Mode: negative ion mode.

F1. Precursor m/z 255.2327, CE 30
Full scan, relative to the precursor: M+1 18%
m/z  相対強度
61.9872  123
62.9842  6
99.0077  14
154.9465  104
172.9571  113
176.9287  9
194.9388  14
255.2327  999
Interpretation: Composition C16H31O2-; not identified further. A better scan would help confirm this. RT 345 s.

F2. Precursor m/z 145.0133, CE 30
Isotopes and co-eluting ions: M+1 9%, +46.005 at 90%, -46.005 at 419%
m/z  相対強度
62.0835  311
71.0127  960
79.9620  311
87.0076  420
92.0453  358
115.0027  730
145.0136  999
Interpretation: Ion formula probably C5H5O5-. Estimated probability 0.83. RT 345 s.
Peak assignments: m/z 71.0127 C3H3O2- loss of C2H2O3; m/z 87.0076 C3H3O3- loss of C2H2O2; m/z 115.0027 C4H3O4- loss of CH2O; m/z 145.0136 C5H5O5- precursor

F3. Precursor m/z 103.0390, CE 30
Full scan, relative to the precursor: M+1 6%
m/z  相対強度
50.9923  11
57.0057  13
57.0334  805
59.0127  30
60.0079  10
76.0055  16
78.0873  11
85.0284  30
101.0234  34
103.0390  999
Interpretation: Precursor loses CH2O2 to 57.0334. RT 346 s.

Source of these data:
Species: Mus musculus
Instrument: Thermo Q Exactive HF-X Orbitrap
Genotype: wild type
Treatment: fed (control)
Method: HILIC negative mode
Extract: acetonitrile/methanol/water 4/4/2
Material: Liver
Data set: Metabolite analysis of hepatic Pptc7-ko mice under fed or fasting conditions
